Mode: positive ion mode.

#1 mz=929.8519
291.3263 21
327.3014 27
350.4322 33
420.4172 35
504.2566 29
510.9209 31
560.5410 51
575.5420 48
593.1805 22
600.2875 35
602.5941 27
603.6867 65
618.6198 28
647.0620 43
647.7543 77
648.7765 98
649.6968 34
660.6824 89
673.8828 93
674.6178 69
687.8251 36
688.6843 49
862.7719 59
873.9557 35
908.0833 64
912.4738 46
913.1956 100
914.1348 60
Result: Ion formula probably C60H113O6+. Eluted at 4354 s.

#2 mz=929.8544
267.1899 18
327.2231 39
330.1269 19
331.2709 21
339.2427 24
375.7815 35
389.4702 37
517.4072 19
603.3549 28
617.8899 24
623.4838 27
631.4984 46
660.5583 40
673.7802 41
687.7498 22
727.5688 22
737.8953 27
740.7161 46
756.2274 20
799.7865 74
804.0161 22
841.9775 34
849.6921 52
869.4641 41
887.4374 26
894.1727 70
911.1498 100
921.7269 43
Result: Ion formula probably C60H113O6+. Eluted at 4360 s.

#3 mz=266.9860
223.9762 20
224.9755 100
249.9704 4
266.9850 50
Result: Likely inorganic or metal-containing ion. Eluted at 4477 s.

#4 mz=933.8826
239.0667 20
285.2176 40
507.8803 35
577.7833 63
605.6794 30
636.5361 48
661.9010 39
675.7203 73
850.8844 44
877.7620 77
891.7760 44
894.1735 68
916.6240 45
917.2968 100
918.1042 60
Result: Ion formula probably C60H117O6+. This scan alone may not settle the call. Eluted at 4405 s.

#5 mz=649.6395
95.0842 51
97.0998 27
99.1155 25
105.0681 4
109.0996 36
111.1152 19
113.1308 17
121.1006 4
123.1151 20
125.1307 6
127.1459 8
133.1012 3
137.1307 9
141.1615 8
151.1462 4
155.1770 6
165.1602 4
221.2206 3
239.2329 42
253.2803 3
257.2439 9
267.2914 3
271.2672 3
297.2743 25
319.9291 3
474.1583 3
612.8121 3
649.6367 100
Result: Small ions: 133.1012 C10H13+, 121.1006 C9H13+. Eluted at 4158 s.

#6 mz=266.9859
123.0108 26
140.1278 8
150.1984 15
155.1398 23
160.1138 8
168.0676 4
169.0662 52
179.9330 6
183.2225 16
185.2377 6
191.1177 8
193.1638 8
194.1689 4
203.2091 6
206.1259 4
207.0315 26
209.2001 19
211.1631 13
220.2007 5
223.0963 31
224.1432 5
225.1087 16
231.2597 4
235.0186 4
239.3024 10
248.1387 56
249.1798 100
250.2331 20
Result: Likely inorganic or metal-containing ion. This scan alone may not settle the call. Eluted at 4108 s.

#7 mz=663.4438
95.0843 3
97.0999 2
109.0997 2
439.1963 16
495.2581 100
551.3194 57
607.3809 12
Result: Precursor loses C4H8 to 607.3809. Ranked ion formulas (unconfirmed): C38H63O9+ (score 0.11, explains 82%). Eluted at 4445 s.

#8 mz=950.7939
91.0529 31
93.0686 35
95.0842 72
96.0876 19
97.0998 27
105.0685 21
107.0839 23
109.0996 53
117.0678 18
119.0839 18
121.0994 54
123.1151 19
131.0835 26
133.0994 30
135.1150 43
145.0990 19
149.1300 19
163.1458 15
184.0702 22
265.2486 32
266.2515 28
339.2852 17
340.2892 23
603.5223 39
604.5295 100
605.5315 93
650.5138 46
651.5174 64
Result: Ion formula probably C57H109NO7P+. This scan alone may not settle the call. Eluted at 4203 s.

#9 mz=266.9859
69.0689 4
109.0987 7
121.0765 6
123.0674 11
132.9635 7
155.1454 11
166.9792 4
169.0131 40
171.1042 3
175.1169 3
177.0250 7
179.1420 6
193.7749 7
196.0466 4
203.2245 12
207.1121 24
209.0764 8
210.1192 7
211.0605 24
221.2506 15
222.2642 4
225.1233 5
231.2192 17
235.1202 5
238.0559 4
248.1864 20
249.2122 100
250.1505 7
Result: Likely inorganic or metal-containing ion. This scan alone may not settle the call. Eluted at 3977 s.

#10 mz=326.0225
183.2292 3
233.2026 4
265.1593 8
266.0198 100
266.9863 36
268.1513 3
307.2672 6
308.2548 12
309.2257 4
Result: Likely inorganic or metal-containing ion. This scan alone may not settle the call. Eluted at 4516 s.

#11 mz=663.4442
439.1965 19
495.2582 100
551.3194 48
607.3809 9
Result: Ranked ion formulas (unconfirmed): C38H63O9+ (score 0.18, explains 89%). Eluted at 3991 s.

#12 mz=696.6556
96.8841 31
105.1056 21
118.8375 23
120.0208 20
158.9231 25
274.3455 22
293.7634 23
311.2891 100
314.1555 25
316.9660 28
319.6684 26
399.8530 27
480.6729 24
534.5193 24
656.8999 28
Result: Likely inorganic or metal-containing ion. Eluted at 4433 s.

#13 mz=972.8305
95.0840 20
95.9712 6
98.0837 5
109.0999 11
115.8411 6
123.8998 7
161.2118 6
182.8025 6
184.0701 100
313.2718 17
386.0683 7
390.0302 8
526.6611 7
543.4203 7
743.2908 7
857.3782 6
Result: Ion formula probably C57H115NO8P+. This scan alone may not settle the call. Eluted at 4130 s.

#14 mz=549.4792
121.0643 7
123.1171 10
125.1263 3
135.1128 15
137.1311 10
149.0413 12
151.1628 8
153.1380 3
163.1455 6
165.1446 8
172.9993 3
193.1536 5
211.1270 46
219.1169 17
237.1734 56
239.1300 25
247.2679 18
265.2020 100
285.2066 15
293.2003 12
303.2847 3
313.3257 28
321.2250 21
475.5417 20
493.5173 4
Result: Small ions: 135.1128 C5H15N2O2+, 123.1171 C9H15+. Eluted at 4170 s.

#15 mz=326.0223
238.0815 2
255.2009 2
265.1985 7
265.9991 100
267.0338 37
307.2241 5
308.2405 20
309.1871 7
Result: Likely inorganic or metal-containing ion. This scan alone may not settle the call. Eluted at 4454 s.

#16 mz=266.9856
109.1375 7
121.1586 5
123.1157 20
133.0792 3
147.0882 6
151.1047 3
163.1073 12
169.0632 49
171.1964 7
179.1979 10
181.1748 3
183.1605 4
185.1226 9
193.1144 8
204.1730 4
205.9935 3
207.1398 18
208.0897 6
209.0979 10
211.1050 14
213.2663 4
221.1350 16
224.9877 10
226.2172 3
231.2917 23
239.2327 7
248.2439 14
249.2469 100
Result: Likely inorganic or metal-containing ion. This scan alone may not settle the call. Eluted at 4046 s.

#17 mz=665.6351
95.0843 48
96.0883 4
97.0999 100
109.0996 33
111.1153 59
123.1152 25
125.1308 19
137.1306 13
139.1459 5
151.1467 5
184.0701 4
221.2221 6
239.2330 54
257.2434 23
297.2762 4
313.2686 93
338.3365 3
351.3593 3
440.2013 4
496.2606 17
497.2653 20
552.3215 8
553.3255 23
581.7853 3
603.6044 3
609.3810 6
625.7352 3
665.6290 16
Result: Likely inorganic or metal-containing ion. This scan alone may not settle the call. Eluted at 4080 s.

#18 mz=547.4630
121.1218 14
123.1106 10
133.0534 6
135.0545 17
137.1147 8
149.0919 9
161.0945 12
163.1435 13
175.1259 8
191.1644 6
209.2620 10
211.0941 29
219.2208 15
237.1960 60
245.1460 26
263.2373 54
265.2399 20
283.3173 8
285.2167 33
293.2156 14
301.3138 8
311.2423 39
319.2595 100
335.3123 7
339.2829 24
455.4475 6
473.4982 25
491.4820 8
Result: Small ions: 163.1435 C7H19N2O2+, 149.0919 C5H13N2O3+. Eluted at 4182 s.

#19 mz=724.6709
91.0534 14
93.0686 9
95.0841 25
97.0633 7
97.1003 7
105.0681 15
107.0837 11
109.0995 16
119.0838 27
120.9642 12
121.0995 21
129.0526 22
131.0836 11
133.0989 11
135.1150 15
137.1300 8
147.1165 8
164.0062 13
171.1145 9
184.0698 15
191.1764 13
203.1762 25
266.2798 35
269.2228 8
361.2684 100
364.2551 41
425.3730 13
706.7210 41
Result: Small ions: 147.1165 C11H15+, 97.1003 C7H13+, 91.0534 C7H7+. Eluted at 4148 s.

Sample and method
Source: Homo sapiens
MS platform: LTQ Orbitrap Velos
Sample metadata: time: 48 h; treatment: pandemic H1N1 influenza virus (Cal04); strain: Calu-3; material: cultured lung cells, lipid extract; method: lipidomics LC-MS/MS, positive mode, C18 column, LTQ Orbitrap Velos; extract: MPLEx chloroform/methanol, organic phase (lipids)
Project: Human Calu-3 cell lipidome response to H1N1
